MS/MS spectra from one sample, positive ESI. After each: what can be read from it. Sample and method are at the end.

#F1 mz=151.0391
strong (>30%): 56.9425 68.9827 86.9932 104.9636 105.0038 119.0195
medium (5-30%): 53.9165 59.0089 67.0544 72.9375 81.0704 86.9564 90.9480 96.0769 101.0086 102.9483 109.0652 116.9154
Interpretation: The ion is C8H7O3+. This ion alone may not settle the call. Some main peaks are unassigned, so the spectrum may be mixed. The spectrum may be mixed. Elutes at 5.0 min. Collision energy 35.

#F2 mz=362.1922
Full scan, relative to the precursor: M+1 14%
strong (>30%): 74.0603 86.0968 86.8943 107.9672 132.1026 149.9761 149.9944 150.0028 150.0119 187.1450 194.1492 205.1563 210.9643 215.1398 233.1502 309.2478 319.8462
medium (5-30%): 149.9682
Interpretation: Precursor loses C5H7NO3 to 233.1502. Main product ions: 233.1502 C10H21N2O4+, 74.0603 C3H8NO+. Tentative composition C15H28N3O7+. Elutes at 5.7 min. Collision energy 35.
Possible structures for C15H27N3O7 [M+H]+ (probability): 13% Glu-Thr-Ile, CCC(C)C(NC(=O)C(NC(=O)C(N)CCC(=O)O)C(C)O)C(=O)O | 9% Glu-Thr-Leu, CC(C)CC(NC(=O)C(NC(=O)C(N)CCC(=O)O)C(C)O)C(=O)O | 78% something else

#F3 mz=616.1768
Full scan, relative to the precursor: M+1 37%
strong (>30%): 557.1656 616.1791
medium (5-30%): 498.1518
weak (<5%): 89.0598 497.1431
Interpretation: Tentative formulas, best first: C40H26NO6+, score 0.09. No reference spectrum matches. Elutes at 9.4 min. Collision energy 35.

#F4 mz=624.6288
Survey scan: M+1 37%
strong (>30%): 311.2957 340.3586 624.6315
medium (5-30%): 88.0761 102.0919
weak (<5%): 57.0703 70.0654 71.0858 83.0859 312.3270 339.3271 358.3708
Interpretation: Fragment formulas: 340.3586 C22H46NO+, 311.2957 C20H39O2+, 102.0919 C5H12NO+, 88.0761 C4H10NO+. Tentatively 2-[2-hydroxyethyl(octadecyl)amino]ethyl octadecanoate, CCCCCCCCCCCCCCCCCCN(CCO)CCOC(=O)CCCCCCCCCCCCCCCCC or a related isomer (C40H81NO3, [M+H]+). Class: Fatty Acyls. Elutes at 10.2 min. Collision energy 35.
Possible structures for C40H81NO3 [M+H]+ (probability): 69% 2-[2-hydroxyethyl(octadecyl)amino]ethyl octadecanoate, CCCCCCCCCCCCCCCCCCN(CCO)CCOC(=O)CCCCCCCCCCCCCCCCC | 31% something else

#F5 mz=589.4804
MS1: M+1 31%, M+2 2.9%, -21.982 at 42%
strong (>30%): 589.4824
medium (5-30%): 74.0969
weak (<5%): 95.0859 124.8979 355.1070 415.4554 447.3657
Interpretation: The ion is C35H66NaO5+. This ion alone may not settle the call. Elutes at 11.2 min. Collision energy 35.

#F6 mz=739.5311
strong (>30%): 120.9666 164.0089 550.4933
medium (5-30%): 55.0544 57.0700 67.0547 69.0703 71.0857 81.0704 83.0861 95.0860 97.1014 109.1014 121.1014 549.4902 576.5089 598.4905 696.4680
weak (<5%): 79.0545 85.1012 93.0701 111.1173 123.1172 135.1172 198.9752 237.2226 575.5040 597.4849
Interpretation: The ion is C38H77NO10P+. The selected precursor is its M+1 isotope peak. The spectrum may be mixed. Elutes at 11.9 min. Collision energy 35.

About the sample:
Species: Vibrio cholerae
Instrument: Thermo Fusion Orbitrap
This injection: material: bacterial cells; method: rp pos; strain: N16961 background; sample source: Bacterial origin; factor: mutanat
Project: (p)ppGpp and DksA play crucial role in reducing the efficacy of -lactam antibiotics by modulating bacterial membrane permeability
